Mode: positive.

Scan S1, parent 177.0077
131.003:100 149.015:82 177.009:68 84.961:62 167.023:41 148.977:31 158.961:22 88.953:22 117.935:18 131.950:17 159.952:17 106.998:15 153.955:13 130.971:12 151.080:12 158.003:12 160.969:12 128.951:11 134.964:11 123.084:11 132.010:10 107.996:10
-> Likely iron adduct ion: FeC4H11NO3+. A better scan would help confirm this. It comes off at 2.7 min.

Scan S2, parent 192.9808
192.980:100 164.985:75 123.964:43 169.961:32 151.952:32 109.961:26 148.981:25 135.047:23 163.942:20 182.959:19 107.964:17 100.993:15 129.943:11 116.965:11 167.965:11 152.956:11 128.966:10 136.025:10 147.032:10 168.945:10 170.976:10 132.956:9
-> Likely inorganic or metal-containing ion. It comes off at 2.8 min.

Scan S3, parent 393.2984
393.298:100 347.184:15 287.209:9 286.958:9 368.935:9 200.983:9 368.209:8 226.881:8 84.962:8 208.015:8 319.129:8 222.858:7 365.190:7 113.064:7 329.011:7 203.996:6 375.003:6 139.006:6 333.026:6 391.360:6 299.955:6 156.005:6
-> Composition C22H42NaO4+; not identified further. This ion alone may not settle the call. It comes off at 2.8 min.

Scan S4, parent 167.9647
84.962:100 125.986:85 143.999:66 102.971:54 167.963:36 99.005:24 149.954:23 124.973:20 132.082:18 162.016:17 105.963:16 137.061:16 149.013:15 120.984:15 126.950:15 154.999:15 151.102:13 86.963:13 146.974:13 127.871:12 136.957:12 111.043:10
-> Likely inorganic or metal-containing ion. A better scan would help confirm this. It comes off at 2.8 min.

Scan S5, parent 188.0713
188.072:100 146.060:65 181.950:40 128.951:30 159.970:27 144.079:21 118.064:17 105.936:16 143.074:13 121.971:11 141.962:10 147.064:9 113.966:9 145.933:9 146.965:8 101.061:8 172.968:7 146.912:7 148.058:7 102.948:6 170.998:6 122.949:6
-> Composition C11H10NO2+; not identified further. It comes off at 2.9 min.

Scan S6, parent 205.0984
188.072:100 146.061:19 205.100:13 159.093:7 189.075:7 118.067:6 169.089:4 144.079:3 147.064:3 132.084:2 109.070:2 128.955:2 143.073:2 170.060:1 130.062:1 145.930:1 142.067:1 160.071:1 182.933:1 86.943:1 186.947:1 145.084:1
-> Ion C11H13N2O2+, likely [M+H]+ of C11H12N2O2; structure open. A better scan would help confirm this. It comes off at 3.0 min.
Peak formulas, by exact mass: 146.061 C9H8NO+ (C2H5NO lost); 159.093 C10H11N2+ (CH2O2 lost); 188.072 C11H10NO2+ (NH3 lost); 205.100 C11H13N2O2+ (precursor)
Ranked candidates for C11H12N2O2 [M+H]+: Tryptophan, NC(Cc1c[nH]c2ccccc12)C(=O)O (23%); 2-(1H-indol-3-ylmethylamino)acetic acid, O=C(O)CNCc1c[nH]c2ccccc12 (3%); something else (74%)

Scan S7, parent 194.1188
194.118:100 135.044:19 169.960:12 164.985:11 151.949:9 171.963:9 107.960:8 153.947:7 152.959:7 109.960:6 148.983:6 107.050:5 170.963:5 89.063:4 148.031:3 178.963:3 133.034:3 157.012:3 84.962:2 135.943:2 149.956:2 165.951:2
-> Ion formula probably C11H16NO2+. A better scan would help confirm this. It comes off at 3.0 min.

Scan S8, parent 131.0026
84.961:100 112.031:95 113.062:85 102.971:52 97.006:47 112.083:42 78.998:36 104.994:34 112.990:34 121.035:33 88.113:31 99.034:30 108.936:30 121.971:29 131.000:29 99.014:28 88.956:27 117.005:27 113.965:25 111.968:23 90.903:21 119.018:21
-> Likely inorganic or metal-containing ion. A better scan would help confirm this. It comes off at 3.0 min.

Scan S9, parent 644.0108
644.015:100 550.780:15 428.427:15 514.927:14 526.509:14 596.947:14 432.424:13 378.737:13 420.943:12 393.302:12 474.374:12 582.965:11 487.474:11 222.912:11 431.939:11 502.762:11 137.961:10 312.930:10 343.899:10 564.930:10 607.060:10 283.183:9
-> Likely inorganic or metal-containing ion. It comes off at 3.1 min.

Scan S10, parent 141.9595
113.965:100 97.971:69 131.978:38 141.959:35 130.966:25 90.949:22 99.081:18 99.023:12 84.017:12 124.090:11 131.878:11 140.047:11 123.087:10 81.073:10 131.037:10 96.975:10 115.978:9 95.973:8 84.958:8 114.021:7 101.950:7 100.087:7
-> Likely inorganic or metal-containing ion. It comes off at 3.2 min.

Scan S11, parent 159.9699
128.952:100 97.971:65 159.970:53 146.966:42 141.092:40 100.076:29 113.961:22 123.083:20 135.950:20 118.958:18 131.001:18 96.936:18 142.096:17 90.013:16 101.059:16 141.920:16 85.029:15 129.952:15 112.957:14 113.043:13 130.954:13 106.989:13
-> Ion formula probably C4H2NO4S+. This spectrum alone may not be enough to confirm it. Some main peaks are unassigned, so the spectrum may be mixed. It comes off at 3.3 min.

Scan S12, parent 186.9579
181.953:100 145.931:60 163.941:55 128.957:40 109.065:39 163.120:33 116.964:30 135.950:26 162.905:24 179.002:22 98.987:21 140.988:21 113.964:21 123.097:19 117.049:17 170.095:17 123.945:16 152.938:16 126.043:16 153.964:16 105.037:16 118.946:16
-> No confident formula. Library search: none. It comes off at 3.3 min.

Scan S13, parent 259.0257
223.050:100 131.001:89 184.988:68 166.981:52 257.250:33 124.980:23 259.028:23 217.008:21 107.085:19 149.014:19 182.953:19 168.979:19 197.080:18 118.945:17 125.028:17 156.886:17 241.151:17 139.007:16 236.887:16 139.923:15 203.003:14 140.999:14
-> Mass differences fit HCl to 223.050. No confident formula. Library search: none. It comes off at 3.3 min.

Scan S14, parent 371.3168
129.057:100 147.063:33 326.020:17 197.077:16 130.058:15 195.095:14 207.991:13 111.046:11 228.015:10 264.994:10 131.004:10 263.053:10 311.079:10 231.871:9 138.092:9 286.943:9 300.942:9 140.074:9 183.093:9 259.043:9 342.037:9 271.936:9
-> Ion formula probably C22H43O4+. A better scan would help confirm this. Some main peaks are unassigned, so the spectrum may be mixed. It comes off at 3.4 min.

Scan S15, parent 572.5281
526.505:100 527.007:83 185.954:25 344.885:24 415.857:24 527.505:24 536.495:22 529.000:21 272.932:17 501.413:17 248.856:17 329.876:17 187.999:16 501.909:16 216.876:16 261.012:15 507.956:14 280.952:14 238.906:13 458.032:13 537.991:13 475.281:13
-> Likely inorganic or metal-containing ion. It comes off at 3.4 min.

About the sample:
Organism: Mus musculus
MS platform: maXis 4G
Preparation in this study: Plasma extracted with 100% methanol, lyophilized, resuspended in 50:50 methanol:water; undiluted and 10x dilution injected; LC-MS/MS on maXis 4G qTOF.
Dose: 10x dilution
Setting: specific-pathogen-free
Material: portal vein blood plasma
Extract: methanol
Project: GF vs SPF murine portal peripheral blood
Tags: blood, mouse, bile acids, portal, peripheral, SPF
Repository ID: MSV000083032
